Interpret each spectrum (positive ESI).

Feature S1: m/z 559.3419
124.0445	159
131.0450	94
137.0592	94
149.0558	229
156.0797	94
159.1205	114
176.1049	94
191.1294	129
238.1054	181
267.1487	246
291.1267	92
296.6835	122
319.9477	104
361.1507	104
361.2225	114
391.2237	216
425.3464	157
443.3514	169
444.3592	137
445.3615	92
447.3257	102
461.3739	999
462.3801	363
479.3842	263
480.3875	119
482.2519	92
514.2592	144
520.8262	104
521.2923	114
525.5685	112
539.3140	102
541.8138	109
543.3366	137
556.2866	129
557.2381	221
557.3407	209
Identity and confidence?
Best ion formula, uncertain: C31H52NaO5S+. tR 3.9 min.

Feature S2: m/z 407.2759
95.0825	77
123.0821	89
133.1024	96
137.0571	154
161.1308	73	C12H17+
171.1075	96
173.1321	83	C13H17+
189.0947	87
199.1502	87
208.1005	104
209.0798	73	C11H13O4+
210.1376	91
211.1473	141	C16H19+
227.1342	83
237.1620	96
275.0994	75
275.8883	102
281.2317	79
297.2007	75
299.2410	89
335.2313	185
353.2451	659	C24H33O2+ (3 H2O lost)
354.2408	214
361.1389	77
369.2450	183
371.2582	999	C24H35O3+ (2 H2O lost)
372.2645	212
373.7277	75
378.2137	108
387.2495	230
389.2669	351	C24H37O4+ (H2O lost)
390.2256	96
397.7216	81
405.1477	81
405.2554	81
405.2923	96
Identity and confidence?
Best ion formula, uncertain: C24H39O5+. tR 3.9 min.

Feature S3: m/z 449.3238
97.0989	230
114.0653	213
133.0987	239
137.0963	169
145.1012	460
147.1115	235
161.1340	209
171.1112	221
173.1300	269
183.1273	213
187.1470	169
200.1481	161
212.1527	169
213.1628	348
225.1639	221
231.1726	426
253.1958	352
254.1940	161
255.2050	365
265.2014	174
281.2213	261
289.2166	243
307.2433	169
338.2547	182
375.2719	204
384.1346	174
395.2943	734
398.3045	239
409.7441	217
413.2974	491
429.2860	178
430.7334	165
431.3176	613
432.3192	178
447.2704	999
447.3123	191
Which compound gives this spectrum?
Best ion formula, uncertain: C27H45O5+. tR 3.9 min.

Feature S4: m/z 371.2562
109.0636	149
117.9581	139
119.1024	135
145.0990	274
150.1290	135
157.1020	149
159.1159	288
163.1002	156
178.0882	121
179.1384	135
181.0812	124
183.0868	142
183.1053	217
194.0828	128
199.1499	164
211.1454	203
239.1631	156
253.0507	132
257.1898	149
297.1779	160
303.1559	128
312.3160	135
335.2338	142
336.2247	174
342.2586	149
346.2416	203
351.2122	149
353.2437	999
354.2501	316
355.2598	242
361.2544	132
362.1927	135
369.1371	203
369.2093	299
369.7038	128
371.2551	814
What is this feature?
Best ion formula, uncertain: C24H35O3+. Some main peaks are unassigned, so the spectrum may be mixed. tR 3.9 min.

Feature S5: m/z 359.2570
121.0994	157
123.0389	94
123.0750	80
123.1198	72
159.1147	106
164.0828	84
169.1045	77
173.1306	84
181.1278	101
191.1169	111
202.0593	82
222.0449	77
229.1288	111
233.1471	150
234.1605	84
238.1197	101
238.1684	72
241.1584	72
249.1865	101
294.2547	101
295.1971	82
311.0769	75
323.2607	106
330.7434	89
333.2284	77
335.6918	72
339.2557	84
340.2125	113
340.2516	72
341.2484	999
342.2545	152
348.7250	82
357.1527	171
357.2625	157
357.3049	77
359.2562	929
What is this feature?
Best ion formula, uncertain: C23H35O3+. tR 3.9 min.

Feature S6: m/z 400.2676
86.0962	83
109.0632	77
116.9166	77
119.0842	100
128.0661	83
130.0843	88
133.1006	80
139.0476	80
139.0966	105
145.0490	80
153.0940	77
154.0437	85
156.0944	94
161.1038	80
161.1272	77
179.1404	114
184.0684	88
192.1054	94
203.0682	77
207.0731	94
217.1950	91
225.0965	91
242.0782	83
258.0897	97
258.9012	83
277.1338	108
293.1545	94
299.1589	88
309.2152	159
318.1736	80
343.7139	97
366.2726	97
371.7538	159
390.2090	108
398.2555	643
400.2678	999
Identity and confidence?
Fragments with one fitting formula: 139.0966 C6H11N4+, 133.1006 C10H13+, 119.0842 C9H11+, 86.0962 C5H12N+. tR 4.0 min.

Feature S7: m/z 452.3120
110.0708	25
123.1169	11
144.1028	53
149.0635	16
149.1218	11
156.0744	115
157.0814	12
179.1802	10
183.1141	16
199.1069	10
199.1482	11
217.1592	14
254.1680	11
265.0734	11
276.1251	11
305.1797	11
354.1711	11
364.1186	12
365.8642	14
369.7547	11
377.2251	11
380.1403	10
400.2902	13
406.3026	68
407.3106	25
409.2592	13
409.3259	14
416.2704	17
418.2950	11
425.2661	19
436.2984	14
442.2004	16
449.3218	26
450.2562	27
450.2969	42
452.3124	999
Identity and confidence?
Best ion formula, uncertain: C24H42N3O5+. A better scan would help confirm this. tR 4.0 min.

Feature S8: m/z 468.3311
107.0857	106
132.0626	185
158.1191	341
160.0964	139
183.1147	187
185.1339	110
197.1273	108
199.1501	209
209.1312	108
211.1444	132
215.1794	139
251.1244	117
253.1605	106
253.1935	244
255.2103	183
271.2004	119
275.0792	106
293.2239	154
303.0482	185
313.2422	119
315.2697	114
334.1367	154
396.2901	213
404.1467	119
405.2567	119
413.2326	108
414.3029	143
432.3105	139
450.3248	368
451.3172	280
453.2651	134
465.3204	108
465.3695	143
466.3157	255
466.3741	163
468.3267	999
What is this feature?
Best ion formula, uncertain: C26H46NO6+. tR 4.0 min.

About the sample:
Organism: Mus musculus
Mass spectrometer: maXis
Treatment: Streptococcus with saline
Material: feces
Data set: CalTech murine model autism study
